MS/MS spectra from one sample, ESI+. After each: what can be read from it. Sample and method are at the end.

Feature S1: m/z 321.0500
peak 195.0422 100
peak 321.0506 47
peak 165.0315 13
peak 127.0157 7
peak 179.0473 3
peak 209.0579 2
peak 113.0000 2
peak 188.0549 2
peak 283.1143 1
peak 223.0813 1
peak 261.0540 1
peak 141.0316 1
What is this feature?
Candidate ion formulas, none certain: C8H19O9P2+ 0.74. If right, neutral C8H18O9P2, [M+H]+. Assuming C8H19O9P2+: main product ions: 195.0422 C6H12O5P+, 165.0315 C5H10O4P+, 127.0157 C2H8O4P+. Elutes at 2.4 min.

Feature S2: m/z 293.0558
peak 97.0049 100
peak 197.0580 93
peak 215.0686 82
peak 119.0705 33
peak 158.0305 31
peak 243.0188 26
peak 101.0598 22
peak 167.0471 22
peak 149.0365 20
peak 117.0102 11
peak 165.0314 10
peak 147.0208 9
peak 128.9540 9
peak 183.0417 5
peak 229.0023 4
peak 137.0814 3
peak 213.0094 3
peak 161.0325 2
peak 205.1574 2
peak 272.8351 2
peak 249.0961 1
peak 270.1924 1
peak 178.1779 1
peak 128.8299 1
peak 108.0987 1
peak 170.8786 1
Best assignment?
By mass alone: 119.0705 C5H11O3+, 101.0598 C5H9O2+. Candidate ion formulas, none certain: C7H19O8P2+ 0.09. Elutes at 2.5 min.

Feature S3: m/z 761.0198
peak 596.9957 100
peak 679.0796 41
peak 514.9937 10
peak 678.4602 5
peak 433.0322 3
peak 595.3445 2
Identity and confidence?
Likely salt cluster ion: C18H27O18Na10+. A better scan would help confirm this. Confidence 0.84. Elutes at 2.7 min.

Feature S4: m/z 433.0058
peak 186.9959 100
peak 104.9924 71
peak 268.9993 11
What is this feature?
Likely salt cluster ion: C10H15O10Na6+. Confidence 0.87. Elutes at 2.7 min.

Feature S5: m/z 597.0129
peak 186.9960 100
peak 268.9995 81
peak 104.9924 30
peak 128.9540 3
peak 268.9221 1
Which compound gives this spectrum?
Likely salt cluster ion: C14H21O14Na8+. Confidence 0.94. Elutes at 2.8 min.

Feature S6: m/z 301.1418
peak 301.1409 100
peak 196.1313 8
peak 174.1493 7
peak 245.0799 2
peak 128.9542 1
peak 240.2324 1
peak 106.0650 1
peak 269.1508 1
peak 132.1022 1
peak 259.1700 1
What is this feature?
The ion is C16H22NaO4+. Another ion of the same compound would help confirm this. Elutes at 2.9 min.

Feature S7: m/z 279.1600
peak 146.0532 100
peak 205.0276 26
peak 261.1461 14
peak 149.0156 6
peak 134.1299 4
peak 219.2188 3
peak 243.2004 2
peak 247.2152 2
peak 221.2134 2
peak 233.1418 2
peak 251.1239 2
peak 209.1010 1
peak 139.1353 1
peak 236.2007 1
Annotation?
Tentative composition C16H23O4+. A better scan would help confirm this. Much of the strong signal is not assigned to this ion. Elutes at 3.0 min.

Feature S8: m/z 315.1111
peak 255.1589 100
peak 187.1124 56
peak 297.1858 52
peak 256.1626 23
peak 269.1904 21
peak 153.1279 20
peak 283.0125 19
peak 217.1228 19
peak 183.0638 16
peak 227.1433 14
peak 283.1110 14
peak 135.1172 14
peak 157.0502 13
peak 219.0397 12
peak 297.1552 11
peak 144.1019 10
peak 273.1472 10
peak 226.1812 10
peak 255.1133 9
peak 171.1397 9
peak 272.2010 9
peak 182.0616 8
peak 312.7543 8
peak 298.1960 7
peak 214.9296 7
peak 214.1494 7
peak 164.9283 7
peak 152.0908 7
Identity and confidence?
By mass alone: 157.0502 C7H9O4+, 153.1279 C10H17O+, 144.1019 C7H14NO2+, 135.1172 C10H15+. Elutes at 3.0 min.

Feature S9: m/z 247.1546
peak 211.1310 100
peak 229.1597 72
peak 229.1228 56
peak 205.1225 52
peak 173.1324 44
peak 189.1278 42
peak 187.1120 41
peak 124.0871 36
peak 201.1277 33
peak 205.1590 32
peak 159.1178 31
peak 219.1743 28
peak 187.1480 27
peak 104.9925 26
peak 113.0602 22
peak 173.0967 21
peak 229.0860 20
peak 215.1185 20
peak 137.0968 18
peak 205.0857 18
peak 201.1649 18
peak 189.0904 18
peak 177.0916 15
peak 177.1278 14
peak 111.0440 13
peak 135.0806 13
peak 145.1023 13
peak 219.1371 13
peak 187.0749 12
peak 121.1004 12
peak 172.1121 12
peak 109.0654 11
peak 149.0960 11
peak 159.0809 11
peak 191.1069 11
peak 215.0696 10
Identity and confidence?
Tentative composition C12H23O5+. The call may need more than this one scan. Elutes at 3.1 min.

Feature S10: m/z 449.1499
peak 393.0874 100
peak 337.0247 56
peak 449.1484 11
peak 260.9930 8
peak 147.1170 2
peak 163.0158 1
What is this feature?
Mass differences fit C4H8 to 393.0874. Candidate ion formulas, none certain: C19H31O8P2+ 0.34. Elutes at 3.1 min.

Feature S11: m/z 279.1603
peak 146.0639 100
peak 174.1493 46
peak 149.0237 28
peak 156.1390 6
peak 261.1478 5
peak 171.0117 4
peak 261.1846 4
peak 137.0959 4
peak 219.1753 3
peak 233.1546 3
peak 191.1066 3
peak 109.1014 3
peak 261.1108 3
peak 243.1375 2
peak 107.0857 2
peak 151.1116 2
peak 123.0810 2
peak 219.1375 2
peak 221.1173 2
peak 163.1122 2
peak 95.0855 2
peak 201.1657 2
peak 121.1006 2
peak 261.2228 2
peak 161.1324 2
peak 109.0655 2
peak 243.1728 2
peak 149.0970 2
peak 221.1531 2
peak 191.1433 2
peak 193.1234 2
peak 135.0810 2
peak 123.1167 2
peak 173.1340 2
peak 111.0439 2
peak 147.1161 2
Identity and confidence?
The ion is C16H23O4+. A better scan would help confirm this. Elutes at 3.2 min.

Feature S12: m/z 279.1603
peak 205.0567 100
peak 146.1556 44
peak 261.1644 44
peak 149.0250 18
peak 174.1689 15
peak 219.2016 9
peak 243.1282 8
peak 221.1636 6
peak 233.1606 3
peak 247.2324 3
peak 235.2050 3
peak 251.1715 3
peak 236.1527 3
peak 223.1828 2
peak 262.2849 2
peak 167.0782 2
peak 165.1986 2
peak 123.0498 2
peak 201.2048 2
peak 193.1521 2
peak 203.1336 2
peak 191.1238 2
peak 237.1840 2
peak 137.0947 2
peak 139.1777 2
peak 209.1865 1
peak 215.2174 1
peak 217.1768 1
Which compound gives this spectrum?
The ion is C16H23O4+. A better scan would help confirm this. Much of the strong signal is not assigned to this ion. Elutes at 3.2 min.

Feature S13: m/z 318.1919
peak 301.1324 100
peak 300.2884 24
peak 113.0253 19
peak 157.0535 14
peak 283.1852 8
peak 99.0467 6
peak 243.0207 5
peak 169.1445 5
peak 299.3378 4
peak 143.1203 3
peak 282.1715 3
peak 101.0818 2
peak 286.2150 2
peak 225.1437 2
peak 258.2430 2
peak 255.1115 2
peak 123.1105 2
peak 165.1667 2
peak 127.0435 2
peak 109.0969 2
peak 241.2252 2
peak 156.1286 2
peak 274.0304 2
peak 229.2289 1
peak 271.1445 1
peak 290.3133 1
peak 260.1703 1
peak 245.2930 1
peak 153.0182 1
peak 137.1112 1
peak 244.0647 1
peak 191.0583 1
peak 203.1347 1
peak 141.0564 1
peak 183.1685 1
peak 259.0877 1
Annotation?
The ion is C15H28NO6+. A better scan would help confirm this. Much of the strong signal is not assigned to this ion. Elutes at 3.3 min.

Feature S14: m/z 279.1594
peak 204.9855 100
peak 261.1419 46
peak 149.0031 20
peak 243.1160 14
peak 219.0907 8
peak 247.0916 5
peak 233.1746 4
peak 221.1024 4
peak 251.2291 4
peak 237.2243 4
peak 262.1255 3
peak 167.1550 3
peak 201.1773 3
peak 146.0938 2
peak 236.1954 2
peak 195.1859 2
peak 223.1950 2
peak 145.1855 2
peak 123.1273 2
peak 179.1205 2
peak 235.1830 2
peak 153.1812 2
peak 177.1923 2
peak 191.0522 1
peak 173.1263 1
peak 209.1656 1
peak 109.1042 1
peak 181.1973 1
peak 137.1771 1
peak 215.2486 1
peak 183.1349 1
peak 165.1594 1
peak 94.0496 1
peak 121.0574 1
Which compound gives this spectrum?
The ion is C16H23O4+. A better scan would help confirm this. Much of the strong signal is not assigned to this ion. Elutes at 3.3 min.

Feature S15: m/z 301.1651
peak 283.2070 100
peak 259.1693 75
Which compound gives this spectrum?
Tentative composition C15H25O6+. Another ion of the same compound would help confirm this. Elutes at 3.3 min.

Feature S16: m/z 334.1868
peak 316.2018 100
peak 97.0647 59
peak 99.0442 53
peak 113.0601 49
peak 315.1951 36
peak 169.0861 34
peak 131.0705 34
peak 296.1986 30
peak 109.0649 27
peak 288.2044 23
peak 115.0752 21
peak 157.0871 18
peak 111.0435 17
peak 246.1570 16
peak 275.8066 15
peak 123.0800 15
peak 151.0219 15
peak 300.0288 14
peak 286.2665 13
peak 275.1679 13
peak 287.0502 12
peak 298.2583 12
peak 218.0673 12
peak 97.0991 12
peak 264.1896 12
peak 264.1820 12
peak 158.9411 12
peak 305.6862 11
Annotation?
C15H28NO7+; most likely C15H24O7 as [M+NH4]+. No structure assigned. A better scan would help confirm this. Confidence 0.75. Elutes at 3.4 min.
Peaks: 97.0647 = C6H9O+ | 99.0442 = C5H7O2+ | 109.0649 = C7H9O+ | 111.0435 = C6H7O2+ | 113.0601 = C6H9O2+ | 115.0752 = C6H11O2+ | 123.0800 = C8H11O+ | 131.0705 = C6H11O3+ | 157.0871 = C8H13O3+ | 169.0861 = C9H13O3+ | 218.0673 = C8H12NO6+ | 264.1820 = C12H26NO5+ loss of C3H2O2

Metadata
Organism: Homo sapiens
Acquired on: LTQ Velos ETD
Sample metadata: method: LC-MS/MS lipidomics, positive mode; material: cerebrospinal fluid; clinical group: reference population, no known metabolic disease
Project: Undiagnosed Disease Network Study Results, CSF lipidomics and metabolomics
